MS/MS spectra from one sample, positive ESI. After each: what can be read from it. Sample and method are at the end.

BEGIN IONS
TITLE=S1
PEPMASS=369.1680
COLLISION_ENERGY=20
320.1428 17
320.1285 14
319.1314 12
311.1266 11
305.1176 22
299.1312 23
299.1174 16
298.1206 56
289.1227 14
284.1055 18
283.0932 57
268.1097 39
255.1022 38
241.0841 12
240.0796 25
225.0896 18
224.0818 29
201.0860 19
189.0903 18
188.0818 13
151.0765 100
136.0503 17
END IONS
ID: Ion formula C22H25O5+; adduct and structure open. (p = 0.99). It comes off at 21 s.
Peak formulas, by exact mass: m/z 320.1428 C21H20O3+•; m/z 319.1314 C21H19O3+; m/z 311.1266 C19H19O4+; m/z 305.1176 C20H17O3+; m/z 298.1206 C18H18O4+•; m/z 289.1227 C20H17O2+; m/z 284.1055 C17H16O4+•; m/z 268.1097 C17H16O3+•; m/z 255.1022 C16H15O3+; m/z 240.0796 C15H12O3+•; m/z 225.0896 C15H13O2+; m/z 224.0818 C15H12O2+•; m/z 189.0903 C12H13O2+

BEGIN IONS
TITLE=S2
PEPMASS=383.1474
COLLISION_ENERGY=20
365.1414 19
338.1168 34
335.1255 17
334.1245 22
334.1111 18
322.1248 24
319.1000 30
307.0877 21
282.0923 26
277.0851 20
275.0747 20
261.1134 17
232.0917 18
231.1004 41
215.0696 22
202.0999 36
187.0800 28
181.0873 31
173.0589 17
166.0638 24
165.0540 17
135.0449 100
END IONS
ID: Tentative composition C22H23O6+. A better scan would help confirm this. Some main peaks are unassigned, so the spectrum may be mixed. It comes off at 25 s.

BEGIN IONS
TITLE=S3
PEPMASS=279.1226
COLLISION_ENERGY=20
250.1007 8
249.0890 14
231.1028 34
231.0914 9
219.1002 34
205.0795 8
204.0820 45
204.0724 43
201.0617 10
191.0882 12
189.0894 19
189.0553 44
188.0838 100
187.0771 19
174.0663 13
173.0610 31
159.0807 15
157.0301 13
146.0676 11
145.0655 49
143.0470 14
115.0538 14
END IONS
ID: Tentative composition C15H19O5+. A better scan would help confirm this. (p = 0.82). It comes off at 23 s.
Peak formulas, by exact mass: m/z 231.1028 C14H15O3+; m/z 219.1002 C13H15O3+; m/z 189.0553 C11H9O3+; m/z 188.0838 C12H12O2+•; m/z 159.0807 C11H11O+; m/z 145.0655 C10H9O+; m/z 115.0538 C9H7+

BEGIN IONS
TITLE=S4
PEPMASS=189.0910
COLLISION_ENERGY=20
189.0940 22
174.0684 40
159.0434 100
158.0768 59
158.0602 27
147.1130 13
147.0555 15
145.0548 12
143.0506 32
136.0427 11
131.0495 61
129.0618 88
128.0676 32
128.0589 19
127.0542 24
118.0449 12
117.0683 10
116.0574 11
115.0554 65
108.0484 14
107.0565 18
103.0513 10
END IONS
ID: Ion C12H13O2+, likely [M+H]+ of C12H12O2; structure open. Some main peaks are unassigned, so the spectrum may be mixed. It comes off at 22 s.

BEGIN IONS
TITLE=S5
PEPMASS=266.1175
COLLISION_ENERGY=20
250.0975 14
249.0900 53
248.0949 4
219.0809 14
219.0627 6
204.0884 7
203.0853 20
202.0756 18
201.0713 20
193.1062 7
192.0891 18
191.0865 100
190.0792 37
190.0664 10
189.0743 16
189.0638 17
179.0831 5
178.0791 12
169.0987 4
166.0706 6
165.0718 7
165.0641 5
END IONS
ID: Tentative composition C17H16NO2+. The call may need more than this one scan. (p = 0.64). It comes off at 25 s.
Peak formulas, by exact mass: m/z 250.0975 C17H14O2+•; m/z 249.0900 C17H13O2+; m/z 219.0809 C16H11O+; m/z 203.0853 C16H11+; m/z 191.0865 C15H11+; m/z 190.0664 C14H8N+

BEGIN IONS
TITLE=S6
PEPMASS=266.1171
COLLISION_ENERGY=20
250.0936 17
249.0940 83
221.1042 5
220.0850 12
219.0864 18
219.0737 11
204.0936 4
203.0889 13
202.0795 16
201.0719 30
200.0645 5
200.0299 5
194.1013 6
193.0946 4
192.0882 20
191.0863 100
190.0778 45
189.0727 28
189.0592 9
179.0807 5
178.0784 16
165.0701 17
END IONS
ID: Tentative composition C17H16NO2+. The call may need more than this one scan. It comes off at 22 s.

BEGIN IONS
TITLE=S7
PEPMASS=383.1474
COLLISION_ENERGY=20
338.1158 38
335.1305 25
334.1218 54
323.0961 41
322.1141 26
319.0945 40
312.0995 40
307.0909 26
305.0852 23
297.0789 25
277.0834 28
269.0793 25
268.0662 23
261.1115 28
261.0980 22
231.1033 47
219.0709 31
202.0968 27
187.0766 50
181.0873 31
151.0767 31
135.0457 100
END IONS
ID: Tentative composition C22H23O6+. A better scan would help confirm this. It comes off at 24 s.

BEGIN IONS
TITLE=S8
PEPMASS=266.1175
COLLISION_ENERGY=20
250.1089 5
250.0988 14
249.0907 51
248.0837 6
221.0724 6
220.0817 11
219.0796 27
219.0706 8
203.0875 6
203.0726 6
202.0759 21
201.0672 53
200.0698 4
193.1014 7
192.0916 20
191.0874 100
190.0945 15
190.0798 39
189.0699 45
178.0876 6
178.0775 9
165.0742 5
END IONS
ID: Tentative composition C17H16NO2+. The call may need more than this one scan. It comes off at 24 s.

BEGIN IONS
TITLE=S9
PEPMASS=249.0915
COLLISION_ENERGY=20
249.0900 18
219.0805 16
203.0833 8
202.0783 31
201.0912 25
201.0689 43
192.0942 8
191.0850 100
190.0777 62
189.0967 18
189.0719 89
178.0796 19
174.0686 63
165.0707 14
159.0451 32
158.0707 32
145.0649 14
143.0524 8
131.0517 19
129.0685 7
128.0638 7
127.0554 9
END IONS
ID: Losses from the precursor: CH2O to 219.0805. Fragments with one fitting formula: 158.0707 C9H8N3+. It comes off at 20 s.

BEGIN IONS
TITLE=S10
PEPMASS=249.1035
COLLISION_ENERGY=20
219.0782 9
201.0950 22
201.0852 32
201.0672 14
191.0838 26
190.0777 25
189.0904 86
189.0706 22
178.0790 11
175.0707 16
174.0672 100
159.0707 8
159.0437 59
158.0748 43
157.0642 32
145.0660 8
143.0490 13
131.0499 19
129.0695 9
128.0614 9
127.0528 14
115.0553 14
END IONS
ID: Formula candidates: C14H18O2P+ (50% of fragment height). Fragments with one fitting formula: 129.0695 C10H9+, 115.0553 C9H7+. It comes off at 22 s.

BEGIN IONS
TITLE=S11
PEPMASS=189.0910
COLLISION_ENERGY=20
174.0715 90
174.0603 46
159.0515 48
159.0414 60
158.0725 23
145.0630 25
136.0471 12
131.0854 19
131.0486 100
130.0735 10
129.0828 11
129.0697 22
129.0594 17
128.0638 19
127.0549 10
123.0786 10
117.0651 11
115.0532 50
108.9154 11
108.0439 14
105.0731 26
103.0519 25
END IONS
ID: Tentative composition C12H13O2+. Some main peaks are unassigned, so the spectrum may be mixed. It comes off at 23 s.

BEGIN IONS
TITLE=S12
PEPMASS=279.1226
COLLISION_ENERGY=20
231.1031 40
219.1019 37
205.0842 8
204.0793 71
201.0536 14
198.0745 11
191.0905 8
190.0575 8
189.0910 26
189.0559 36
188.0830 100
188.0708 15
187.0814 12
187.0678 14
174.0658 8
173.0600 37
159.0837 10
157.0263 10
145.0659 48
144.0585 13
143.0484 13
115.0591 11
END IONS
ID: Ion C15H19O5+, likely [M+H]+ of C15H18O5; structure open. (p = 0.82). It comes off at 24 s.
Peak formulas, by exact mass: m/z 231.1031 C14H15O3+; m/z 219.1019 C13H15O3+; m/z 204.0793 C12H12O3+•; m/z 201.0536 C12H9O3+; m/z 191.0905 C8H15O5+; m/z 189.0910 C12H13O2+; m/z 189.0559 C11H9O3+; m/z 188.0830 C12H12O2+•; m/z 173.0600 C11H9O2+; m/z 143.0484 C10H7O+

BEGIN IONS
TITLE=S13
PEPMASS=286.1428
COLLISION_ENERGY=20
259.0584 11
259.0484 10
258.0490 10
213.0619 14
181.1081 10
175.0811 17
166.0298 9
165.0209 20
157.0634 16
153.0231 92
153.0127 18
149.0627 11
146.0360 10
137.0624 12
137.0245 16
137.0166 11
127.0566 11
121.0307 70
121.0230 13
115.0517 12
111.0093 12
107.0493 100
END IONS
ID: Tentative composition C17H20NO3+. Some main peaks are unassigned, so the spectrum may be mixed. It comes off at 20 s.

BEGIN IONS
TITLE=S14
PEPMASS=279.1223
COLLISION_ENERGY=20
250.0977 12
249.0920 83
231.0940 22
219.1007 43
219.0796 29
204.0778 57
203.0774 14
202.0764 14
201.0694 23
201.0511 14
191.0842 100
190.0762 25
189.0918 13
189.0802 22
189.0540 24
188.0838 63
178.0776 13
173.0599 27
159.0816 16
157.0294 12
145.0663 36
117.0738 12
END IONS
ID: Ion formula C15H19O5+; adduct and structure open. A better scan would help confirm this. It comes off at 22 s.

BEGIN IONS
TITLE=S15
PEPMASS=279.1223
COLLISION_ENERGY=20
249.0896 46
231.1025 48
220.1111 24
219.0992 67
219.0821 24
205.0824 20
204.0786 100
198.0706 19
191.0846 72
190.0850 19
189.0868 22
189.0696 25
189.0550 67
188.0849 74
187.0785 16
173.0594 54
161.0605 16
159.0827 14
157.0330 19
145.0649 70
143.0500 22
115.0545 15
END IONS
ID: Ion C15H19O5+, likely [M+H]+ of C15H18O5; structure open. It comes off at 23 s.

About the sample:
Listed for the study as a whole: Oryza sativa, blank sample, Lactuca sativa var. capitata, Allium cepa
Acquired on: Waters Xevo G2 Q-Tof
Sample: organism: Lindera praecox; tissue: leaf, stem
Project: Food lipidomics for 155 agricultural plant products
